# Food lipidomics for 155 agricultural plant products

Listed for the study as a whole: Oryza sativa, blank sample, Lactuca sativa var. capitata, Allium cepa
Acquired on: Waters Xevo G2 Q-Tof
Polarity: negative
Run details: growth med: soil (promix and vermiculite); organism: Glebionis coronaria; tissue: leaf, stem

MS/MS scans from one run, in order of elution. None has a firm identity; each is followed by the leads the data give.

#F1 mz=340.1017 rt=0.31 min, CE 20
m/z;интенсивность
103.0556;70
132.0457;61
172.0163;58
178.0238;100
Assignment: Ion formula probably C15H18NO8-. A better scan would help confirm this. Confidence 0.80.
Peaks: m/z 132.0457 C8H6NO-; m/z 103.0556 C8H7-

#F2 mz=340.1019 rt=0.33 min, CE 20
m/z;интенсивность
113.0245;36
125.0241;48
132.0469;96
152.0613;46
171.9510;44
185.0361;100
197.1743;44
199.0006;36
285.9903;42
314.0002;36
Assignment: Ion formula probably C15H18NO8-. A better scan would help confirm this. Much of the strong signal is not assigned to this ion.

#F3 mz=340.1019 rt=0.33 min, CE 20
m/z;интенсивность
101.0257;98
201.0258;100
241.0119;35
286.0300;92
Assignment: Ion formula probably C15H18NO8-. A better scan would help confirm this. Confidence 0.79.
Peaks: m/z 101.0257 C4H5O3-

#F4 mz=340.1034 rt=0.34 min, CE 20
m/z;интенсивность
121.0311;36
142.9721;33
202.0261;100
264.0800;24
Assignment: Ion formula probably C15H18NO8-. A better scan would help confirm this. Confidence 0.80.
Peaks: m/z 121.0311 C7H5O2-

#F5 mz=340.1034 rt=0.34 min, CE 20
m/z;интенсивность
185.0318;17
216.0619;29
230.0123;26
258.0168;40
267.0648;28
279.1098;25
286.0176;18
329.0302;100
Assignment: Ion formula probably C15H18NO8-. A better scan would help confirm this. Much of the strong signal is not assigned to this ion.

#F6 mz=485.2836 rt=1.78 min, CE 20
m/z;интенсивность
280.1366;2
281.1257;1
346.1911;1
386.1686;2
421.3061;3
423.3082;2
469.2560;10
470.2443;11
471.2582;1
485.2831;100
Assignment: Ion formula probably C29H42O4P-. A better scan would help confirm this.

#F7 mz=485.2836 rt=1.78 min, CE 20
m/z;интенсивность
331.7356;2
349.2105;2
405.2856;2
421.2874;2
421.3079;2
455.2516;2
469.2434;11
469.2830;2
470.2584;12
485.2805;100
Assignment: Ion formula probably C29H42O4P-. A better scan would help confirm this.

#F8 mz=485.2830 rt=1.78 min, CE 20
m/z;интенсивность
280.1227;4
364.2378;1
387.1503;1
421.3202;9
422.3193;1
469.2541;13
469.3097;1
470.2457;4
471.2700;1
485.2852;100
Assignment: Tentatively CC(C)(C)c1cc2c(c(C(C)(C)C)c1)OP(=O)(O)Oc1c(cc(C(C)(C)C)cc1C(C)(C)C)C2 (C29H43O4P, [M-H]-). A better scan would help confirm this. Confidence 0.58.
Peaks: m/z 485.2852 precursor; m/z 471.2700 C28H40O4P-; m/z 469.2541 C28H38O4P-
Candidates for C29H43O4P [M-H]-, with the chance of each: CC(C)(C)c1cc2c(c(C(C)(C)C)c1)OP(=O)(O)Oc1c(cc(C(C)(C)C)cc1C(C)(C)C)C2, p=58%; not listed, p=42%

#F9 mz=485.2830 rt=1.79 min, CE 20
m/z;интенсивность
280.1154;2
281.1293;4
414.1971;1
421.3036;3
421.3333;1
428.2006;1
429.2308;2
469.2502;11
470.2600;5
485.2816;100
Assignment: Tentatively CC(C)(C)c1cc2c(c(C(C)(C)C)c1)OP(=O)(O)Oc1c(cc(C(C)(C)C)cc1C(C)(C)C)C2 (C29H43O4P, [M-H]-). A better scan would help confirm this. Confidence 0.58.
Peaks: m/z 485.2816 precursor; m/z 469.2502 C28H38O4P-; m/z 281.1293 C15H22O3P-
Candidates for C29H43O4P [M-H]-, with the chance of each: CC(C)(C)c1cc2c(c(C(C)(C)C)c1)OP(=O)(O)Oc1c(cc(C(C)(C)C)cc1C(C)(C)C)C2, p=58%; not listed, p=42%

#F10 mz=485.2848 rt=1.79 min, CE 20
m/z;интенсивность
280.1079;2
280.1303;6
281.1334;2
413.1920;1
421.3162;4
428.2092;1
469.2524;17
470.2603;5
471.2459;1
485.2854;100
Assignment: Tentatively CC(C)(C)c1cc2c(c(C(C)(C)C)c1)OP(=O)(O)Oc1c(cc(C(C)(C)C)cc1C(C)(C)C)C2 (C29H43O4P, [M-H]-). A better scan would help confirm this. Confidence 0.58.
Peaks: m/z 485.2854 precursor; m/z 469.2524 C28H38O4P-; m/z 413.1920 C24H30O4P-
Candidates for C29H43O4P [M-H]-, with the chance of each: CC(C)(C)c1cc2c(c(C(C)(C)C)c1)OP(=O)(O)Oc1c(cc(C(C)(C)C)cc1C(C)(C)C)C2, p=58%; not listed, p=42%

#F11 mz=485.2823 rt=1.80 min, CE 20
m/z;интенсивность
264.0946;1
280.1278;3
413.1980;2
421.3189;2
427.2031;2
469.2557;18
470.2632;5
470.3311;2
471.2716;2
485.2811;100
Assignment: Tentatively CC(C)(C)c1cc2c(c(C(C)(C)C)c1)OP(=O)(O)Oc1c(cc(C(C)(C)C)cc1C(C)(C)C)C2 (C29H43O4P, [M-H]-). A better scan would help confirm this. Confidence 0.58.
Peaks: m/z 485.2811 precursor; m/z 471.2716 C28H40O4P-; m/z 469.2557 C28H38O4P-; m/z 427.2031 C25H32O4P-
Candidates for C29H43O4P [M-H]-, with the chance of each: CC(C)(C)c1cc2c(c(C(C)(C)C)c1)OP(=O)(O)Oc1c(cc(C(C)(C)C)cc1C(C)(C)C)C2, p=58%; not listed, p=42%

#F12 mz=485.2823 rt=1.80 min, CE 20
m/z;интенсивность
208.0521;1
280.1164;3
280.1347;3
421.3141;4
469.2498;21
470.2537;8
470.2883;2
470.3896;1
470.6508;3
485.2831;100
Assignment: Tentatively CC(C)(C)c1cc2c(c(C(C)(C)C)c1)OP(=O)(O)Oc1c(cc(C(C)(C)C)cc1C(C)(C)C)C2 (C29H43O4P, [M-H]-). A better scan would help confirm this. Confidence 0.58.
Peaks: m/z 485.2831 precursor; m/z 469.2498 C28H38O4P-
Candidates for C29H43O4P [M-H]-, with the chance of each: CC(C)(C)c1cc2c(c(C(C)(C)C)c1)OP(=O)(O)Oc1c(cc(C(C)(C)C)cc1C(C)(C)C)C2, p=58%; not listed, p=42%

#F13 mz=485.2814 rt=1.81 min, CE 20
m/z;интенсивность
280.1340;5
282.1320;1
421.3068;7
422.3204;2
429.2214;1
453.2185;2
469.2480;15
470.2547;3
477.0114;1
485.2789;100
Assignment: Tentatively CC(C)(C)c1cc2c(c(C(C)(C)C)c1)OP(=O)(O)Oc1c(cc(C(C)(C)C)cc1C(C)(C)C)C2 (C29H43O4P, [M-H]-). A better scan would help confirm this. Confidence 0.58.
Peaks: m/z 485.2789 precursor; m/z 469.2480 C28H38O4P-; m/z 429.2214 C25H34O4P-
Candidates for C29H43O4P [M-H]-, with the chance of each: CC(C)(C)c1cc2c(c(C(C)(C)C)c1)OP(=O)(O)Oc1c(cc(C(C)(C)C)cc1C(C)(C)C)C2, p=58%; not listed, p=42%

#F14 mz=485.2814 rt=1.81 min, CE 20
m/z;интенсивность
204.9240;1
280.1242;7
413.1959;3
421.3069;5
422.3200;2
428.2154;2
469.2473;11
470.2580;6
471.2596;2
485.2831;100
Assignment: Tentatively CC(C)(C)c1cc2c(c(C(C)(C)C)c1)OP(=O)(O)Oc1c(cc(C(C)(C)C)cc1C(C)(C)C)C2 (C29H43O4P, [M-H]-). A better scan would help confirm this. Confidence 0.58.
Peaks: m/z 485.2831 precursor; m/z 469.2473 C28H38O4P-
Candidates for C29H43O4P [M-H]-, with the chance of each: CC(C)(C)c1cc2c(c(C(C)(C)C)c1)OP(=O)(O)Oc1c(cc(C(C)(C)C)cc1C(C)(C)C)C2, p=58%; not listed, p=42%

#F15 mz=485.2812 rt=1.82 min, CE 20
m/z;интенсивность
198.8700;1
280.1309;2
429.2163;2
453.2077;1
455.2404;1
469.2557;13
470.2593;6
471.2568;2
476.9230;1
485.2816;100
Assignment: Tentatively CC(C)(C)c1cc2c(c(C(C)(C)C)c1)OP(=O)(O)Oc1c(cc(C(C)(C)C)cc1C(C)(C)C)C2 (C29H43O4P, [M-H]-). A better scan would help confirm this. Confidence 0.58.
Peaks: m/z 485.2816 precursor; m/z 469.2557 C28H38O4P-; m/z 455.2404 C27H36O4P-; m/z 429.2163 C25H34O4P-
Candidates for C29H43O4P [M-H]-, with the chance of each: CC(C)(C)c1cc2c(c(C(C)(C)C)c1)OP(=O)(O)Oc1c(cc(C(C)(C)C)cc1C(C)(C)C)C2, p=58%; not listed, p=42%

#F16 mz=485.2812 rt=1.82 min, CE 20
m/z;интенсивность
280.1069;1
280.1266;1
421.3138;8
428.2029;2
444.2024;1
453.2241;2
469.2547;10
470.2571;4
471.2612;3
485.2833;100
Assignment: Ion formula probably C29H42O4P-. A better scan would help confirm this.

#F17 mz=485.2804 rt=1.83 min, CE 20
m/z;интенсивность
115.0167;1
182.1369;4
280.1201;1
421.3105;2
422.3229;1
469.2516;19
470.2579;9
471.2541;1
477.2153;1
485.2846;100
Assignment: Tentatively CC(C)(C)c1cc2c(c(C(C)(C)C)c1)OP(=O)(O)Oc1c(cc(C(C)(C)C)cc1C(C)(C)C)C2 (C29H43O4P, [M-H]-). A better scan would help confirm this. Confidence 0.58.
Peaks: m/z 485.2846 precursor; m/z 469.2516 C28H38O4P-
Candidates for C29H43O4P [M-H]-, with the chance of each: CC(C)(C)c1cc2c(c(C(C)(C)C)c1)OP(=O)(O)Oc1c(cc(C(C)(C)C)cc1C(C)(C)C)C2, p=58%; not listed, p=42%

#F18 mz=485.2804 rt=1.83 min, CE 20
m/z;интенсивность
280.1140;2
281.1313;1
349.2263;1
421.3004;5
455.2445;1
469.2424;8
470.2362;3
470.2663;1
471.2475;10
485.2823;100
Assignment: Ion formula probably C29H42O4P-. A better scan would help confirm this.

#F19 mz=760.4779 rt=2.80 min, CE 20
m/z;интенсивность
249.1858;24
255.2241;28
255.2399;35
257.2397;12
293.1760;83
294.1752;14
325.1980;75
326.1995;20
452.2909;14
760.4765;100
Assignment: Probably PE 34:3;O3, C39H72NO11P, as [M-H]-. Confidence 0.84.
Peaks: m/z 760.4765 precursor; m/z 293.1760 C17H25O4-; m/z 249.1858 C16H25O2-

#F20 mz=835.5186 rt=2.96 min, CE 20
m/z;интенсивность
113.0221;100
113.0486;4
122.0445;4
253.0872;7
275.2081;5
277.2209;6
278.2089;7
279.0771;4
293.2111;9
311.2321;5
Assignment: Ion formula probably C46H76O11P-. A better scan would help confirm this. Much of the strong signal is not assigned to this ion.

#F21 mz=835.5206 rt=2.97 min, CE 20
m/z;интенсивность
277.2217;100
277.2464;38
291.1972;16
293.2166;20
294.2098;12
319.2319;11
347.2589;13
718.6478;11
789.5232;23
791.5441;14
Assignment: Ion formula probably C46H76O11P-. A better scan would help confirm this. Much of the strong signal is not assigned to this ion.

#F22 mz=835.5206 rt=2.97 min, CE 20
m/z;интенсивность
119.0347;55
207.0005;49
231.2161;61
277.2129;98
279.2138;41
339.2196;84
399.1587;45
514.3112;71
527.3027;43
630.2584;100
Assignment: Ion formula probably C46H76O11P-. A better scan would help confirm this. Confidence 0.70.
Peaks: m/z 339.2196 C19H31O5-; m/z 279.2138 C21H27-; m/z 119.0347 C4H7O4-

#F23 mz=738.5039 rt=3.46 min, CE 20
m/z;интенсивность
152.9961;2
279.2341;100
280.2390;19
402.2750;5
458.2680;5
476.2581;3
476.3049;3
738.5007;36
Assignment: C41H73NO8P-; most likely C41H74NO8P as [M-H]-. No structure assigned. Likely class: Glycerophospholipids. Confidence 0.99.
Peaks: m/z 738.5007 precursor; m/z 458.2680 C23H41NO6P-; m/z 279.2341 C18H31O2-

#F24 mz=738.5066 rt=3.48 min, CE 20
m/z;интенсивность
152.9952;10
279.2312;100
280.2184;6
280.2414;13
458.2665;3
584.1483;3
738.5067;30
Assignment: C41H73NO8P-; most likely C41H74NO8P as [M-H]-. No structure assigned. Likely class: Glycerophospholipids. Confidence 0.98.
Peaks: m/z 738.5067 precursor; m/z 279.2312 C18H31O2-; m/z 152.9952 C3H6O5P-

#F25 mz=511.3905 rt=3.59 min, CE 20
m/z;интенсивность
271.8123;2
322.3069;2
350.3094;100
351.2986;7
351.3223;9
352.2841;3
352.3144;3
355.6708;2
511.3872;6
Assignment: Tentative formulas, best first: C32H51N2O3- (76% of fragment height).

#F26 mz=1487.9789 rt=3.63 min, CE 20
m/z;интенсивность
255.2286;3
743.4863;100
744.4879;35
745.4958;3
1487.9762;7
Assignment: Composition C80H145O20P2-; not identified further. This ion alone may not settle the call. Much of the strong signal is not assigned to this ion.

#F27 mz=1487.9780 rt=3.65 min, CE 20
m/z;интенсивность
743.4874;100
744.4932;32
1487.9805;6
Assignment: Composition C80H145O20P2-; not identified further. This ion alone may not settle the call. Much of the strong signal is not assigned to this ion.

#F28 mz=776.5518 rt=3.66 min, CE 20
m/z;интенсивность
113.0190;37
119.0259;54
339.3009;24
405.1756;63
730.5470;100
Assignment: Composition C41H78NO12-; not identified further. Likely class: Sphingolipids. A better scan would help confirm this. Confidence 0.98.
Peaks: m/z 730.5470 C40H76NO10-; m/z 405.1756 C18H29O10-

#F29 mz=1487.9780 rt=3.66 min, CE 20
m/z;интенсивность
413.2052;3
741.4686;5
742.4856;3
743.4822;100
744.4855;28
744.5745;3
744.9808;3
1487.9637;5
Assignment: Composition C80H145O20P2-; not identified further. This ion alone may not settle the call. Much of the strong signal is not assigned to this ion.

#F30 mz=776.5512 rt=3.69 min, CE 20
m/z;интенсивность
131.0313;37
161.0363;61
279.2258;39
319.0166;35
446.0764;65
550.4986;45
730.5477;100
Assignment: Composition C41H78NO12-; not identified further. A better scan would help confirm this. Much of the strong signal is not assigned to this ion.

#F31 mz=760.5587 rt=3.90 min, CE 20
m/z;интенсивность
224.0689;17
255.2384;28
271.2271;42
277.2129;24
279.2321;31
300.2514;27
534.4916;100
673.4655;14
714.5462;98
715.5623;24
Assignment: Ion formula probably C41H78NO11-. Likely class: Sphingolipids. Confidence 0.84.
Peaks: m/z 714.5462 C40H76NO9-; m/z 534.4916 C34H64NO3-; m/z 300.2514 C17H34NO3-; m/z 279.2321 C18H31O2-; m/z 271.2271 C16H31O3-

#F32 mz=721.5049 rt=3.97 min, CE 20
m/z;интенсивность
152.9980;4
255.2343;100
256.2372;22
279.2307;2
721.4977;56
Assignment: Ion formula probably C38H74O10P-.
Peaks: m/z 721.4977 precursor; m/z 255.2343 C16H31O2-

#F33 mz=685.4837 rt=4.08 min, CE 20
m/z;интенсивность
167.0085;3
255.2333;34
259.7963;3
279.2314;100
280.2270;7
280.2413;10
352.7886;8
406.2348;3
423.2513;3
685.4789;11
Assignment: [M-H]- of C38H71O8P; a weak lead is CCCCCCCC=CCCCCCCCC(=O)OCC(COP(=O)(O)OC)OC(=O)CCCCCCCC=CCCCCCCC or something close to it. Likely class: Glycerophospholipids. Confidence 0.53.
Peaks: m/z 685.4789 precursor; m/z 279.2314 C18H31O2-; m/z 255.2333 C16H31O2-
Candidates for C38H71O8P [M-H]-, with the chance of each: CCCCCC=CCC=CCCCCCCCC(=O)OCC(COP(=O)(O)OC)OC(=O)CCCCCCCCCCCCCCC (in silico), p=13%; CCCCCCC=CCCCCCCCC(=O)OCC(COP(=O)(O)OC)OC(=O)CCCCCCCC=CCCCCCCCC, p=11%; CCCCCCCC=CCCCCCCCC(=O)OCC(COP(=O)(O)OC)OC(=O)CCCCCCCC=CCCCCCCC, p=4%; not listed, p=72%

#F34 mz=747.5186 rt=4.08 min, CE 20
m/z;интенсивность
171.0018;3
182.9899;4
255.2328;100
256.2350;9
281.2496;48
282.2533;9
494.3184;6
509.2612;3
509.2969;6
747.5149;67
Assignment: Ion formula probably C40H76O10P-.
Peaks: m/z 747.5149 precursor; m/z 281.2496 C18H33O2-; m/z 255.2328 C16H31O2-
